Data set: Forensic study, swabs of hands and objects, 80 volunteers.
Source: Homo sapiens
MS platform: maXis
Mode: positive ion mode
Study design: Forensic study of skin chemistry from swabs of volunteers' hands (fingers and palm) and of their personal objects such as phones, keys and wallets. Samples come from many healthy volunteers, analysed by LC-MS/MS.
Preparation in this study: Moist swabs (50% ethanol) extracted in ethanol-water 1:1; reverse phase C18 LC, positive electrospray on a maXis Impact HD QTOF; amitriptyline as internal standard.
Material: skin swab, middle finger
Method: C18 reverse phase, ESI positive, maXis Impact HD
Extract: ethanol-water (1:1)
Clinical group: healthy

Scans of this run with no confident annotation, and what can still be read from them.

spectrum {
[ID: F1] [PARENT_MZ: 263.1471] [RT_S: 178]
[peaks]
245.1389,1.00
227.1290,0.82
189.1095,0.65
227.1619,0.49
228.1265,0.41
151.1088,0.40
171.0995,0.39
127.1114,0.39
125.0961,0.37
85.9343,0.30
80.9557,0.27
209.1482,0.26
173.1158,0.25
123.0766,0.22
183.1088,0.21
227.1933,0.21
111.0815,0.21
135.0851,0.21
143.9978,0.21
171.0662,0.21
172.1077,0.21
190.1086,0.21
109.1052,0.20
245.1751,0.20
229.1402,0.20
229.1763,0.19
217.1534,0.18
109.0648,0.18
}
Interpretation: Tentative composition C12H23O6+. Much of the strong signal is not assigned to this ion.

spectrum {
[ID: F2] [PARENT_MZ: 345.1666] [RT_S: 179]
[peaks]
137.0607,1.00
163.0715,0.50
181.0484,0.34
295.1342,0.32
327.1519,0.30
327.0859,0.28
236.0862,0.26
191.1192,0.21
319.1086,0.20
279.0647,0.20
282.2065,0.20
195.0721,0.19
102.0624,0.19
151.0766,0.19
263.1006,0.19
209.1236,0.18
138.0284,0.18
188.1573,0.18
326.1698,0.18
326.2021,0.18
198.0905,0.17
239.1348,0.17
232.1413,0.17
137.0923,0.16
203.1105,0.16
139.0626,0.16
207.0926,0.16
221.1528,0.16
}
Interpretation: Ion formula C20H25O5+; adduct and structure open. A better scan would help confirm this. Much of the strong signal is not assigned to this ion.

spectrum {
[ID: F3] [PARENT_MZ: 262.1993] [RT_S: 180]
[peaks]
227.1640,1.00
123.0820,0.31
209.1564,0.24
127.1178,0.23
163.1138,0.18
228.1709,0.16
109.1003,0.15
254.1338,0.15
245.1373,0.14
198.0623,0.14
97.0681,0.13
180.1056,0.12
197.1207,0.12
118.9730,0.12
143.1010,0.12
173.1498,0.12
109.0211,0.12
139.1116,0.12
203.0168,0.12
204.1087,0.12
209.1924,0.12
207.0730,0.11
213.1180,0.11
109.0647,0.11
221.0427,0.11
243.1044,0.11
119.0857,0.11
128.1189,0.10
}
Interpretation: Tentative composition C13H28NO4+. Much of the strong signal is not assigned to this ion.

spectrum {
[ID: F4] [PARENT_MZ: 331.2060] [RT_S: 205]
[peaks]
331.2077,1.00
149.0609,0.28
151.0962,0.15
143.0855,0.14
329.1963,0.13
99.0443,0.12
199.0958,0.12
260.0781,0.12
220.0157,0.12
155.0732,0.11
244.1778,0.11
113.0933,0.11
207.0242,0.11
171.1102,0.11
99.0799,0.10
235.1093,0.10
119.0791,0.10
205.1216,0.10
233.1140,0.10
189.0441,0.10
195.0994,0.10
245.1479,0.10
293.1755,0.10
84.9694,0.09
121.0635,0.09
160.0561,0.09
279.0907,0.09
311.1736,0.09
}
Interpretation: By mass alone: 143.0855 C11H11+, 99.0443 C5H7O2+.

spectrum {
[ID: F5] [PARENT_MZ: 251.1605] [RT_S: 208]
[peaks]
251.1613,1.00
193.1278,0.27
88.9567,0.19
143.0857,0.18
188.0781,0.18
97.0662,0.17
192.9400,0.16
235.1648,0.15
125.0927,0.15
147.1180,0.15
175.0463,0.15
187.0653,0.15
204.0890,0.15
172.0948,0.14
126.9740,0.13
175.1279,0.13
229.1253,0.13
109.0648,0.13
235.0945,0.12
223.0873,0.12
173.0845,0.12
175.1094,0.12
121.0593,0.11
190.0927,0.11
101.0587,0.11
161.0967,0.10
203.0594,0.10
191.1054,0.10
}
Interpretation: Not annotated.

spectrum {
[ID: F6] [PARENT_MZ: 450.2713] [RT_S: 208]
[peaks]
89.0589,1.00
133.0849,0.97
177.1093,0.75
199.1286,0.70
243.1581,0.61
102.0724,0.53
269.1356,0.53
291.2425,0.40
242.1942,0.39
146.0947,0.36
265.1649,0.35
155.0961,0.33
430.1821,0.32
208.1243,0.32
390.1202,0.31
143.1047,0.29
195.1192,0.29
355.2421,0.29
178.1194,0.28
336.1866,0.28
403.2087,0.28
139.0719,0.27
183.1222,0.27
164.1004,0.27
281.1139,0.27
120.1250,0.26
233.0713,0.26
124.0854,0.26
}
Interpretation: By mass alone: 89.0589 C4H9O2+. Commonly read as 89.0589 (polyethylene glycol unit), though other structures fit.

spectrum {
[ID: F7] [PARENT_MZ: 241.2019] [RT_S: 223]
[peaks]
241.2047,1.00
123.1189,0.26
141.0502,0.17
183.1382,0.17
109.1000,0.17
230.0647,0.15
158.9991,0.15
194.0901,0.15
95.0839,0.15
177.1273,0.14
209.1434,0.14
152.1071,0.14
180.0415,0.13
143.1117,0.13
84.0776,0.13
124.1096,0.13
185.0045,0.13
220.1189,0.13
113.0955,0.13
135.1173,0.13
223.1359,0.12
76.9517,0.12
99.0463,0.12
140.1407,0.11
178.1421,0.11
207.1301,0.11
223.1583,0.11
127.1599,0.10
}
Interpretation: By mass alone: 152.1071 C9H14NO+.

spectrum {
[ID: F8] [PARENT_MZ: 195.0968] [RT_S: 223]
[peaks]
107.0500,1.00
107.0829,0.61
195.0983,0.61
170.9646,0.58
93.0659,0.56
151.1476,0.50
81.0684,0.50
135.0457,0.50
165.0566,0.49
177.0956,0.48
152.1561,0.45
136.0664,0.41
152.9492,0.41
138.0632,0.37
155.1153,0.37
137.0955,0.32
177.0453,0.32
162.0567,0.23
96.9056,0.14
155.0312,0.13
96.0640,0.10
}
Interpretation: Not annotated.

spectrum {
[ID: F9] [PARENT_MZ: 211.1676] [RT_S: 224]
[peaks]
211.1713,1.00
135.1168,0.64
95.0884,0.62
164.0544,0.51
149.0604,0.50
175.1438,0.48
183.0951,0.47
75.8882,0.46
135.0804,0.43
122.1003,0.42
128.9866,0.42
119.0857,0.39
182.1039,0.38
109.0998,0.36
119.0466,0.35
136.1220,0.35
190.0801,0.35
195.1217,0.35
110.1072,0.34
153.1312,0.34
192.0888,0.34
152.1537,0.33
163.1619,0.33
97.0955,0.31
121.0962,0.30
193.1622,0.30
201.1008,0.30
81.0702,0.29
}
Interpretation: By mass alone: 135.1168 C10H15+, 81.0702 C6H9+.

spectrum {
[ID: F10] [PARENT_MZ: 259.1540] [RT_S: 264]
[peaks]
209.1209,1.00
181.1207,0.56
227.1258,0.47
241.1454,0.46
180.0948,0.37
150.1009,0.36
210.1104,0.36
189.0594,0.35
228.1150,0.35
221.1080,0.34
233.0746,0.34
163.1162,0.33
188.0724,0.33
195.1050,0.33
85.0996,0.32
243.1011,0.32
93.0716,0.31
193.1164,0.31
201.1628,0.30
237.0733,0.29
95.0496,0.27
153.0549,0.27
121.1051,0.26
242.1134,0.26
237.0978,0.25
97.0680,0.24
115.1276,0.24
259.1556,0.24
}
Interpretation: By mass alone: 95.0496 C6H7O+.

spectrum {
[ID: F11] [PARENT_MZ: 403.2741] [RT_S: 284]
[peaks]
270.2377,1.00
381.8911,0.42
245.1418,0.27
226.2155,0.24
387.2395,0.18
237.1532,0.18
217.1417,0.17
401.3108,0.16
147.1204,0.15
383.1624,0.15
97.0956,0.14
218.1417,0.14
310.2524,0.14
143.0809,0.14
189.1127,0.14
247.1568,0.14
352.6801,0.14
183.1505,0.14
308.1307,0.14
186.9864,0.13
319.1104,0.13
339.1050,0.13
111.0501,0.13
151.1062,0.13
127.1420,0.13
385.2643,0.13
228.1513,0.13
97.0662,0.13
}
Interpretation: Neutral losses: H2O to 385.2643. By mass alone: 151.1062 C5H15N2O3+, 143.0809 C6H11N2O2+.

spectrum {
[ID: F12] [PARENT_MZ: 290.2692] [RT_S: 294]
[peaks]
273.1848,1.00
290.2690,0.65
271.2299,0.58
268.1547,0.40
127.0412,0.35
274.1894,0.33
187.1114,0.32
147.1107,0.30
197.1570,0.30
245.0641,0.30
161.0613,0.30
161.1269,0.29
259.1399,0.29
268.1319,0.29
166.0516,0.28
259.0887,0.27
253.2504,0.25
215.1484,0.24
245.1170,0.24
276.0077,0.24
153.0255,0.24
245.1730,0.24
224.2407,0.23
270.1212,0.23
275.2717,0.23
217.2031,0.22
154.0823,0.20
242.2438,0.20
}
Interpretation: Tentative composition C16H36NO3+. A better scan would help confirm this. Much of the strong signal is not assigned to this ion.

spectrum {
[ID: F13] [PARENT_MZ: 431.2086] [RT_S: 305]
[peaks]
133.0638,1.00 C9H9O+
297.1331,0.53 C15H21O6+
134.0671,0.16
279.1237,0.10 C15H19O5+
129.0546,0.08 C6H9O3+
111.0417,0.07
298.1369,0.05
431.2086,0.05 C24H31O7+ precursor
105.0690,0.05 C8H9+
109.0586,0.05
289.0788,0.04
414.8678,0.04
281.2873,0.04
221.1320,0.04 C17H17+
}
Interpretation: Tentative composition C24H31O7+. A better scan would help confirm this. Confidence 0.78.

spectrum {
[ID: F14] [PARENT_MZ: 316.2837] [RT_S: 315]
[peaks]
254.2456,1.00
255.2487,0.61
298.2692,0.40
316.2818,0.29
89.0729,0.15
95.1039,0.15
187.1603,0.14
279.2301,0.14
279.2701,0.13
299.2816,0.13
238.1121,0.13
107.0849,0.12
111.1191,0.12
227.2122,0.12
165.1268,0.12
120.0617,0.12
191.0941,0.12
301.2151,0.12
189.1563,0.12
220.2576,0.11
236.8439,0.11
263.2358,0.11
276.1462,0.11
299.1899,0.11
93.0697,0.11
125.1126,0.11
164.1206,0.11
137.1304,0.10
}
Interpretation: Ion formula C18H38NO3+; adduct and structure open.

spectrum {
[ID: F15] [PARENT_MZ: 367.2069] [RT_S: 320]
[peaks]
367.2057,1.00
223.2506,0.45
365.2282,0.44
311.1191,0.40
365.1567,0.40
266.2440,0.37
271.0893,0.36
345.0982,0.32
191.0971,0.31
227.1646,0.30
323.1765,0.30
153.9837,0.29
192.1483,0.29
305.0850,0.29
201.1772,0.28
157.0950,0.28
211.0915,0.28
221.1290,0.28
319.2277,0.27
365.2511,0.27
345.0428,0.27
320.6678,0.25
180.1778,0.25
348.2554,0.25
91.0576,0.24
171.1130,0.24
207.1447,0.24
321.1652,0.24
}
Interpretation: Tentative composition C18H32NaO6+. This ion alone may not settle the call. Much of the strong signal is not assigned to this ion.
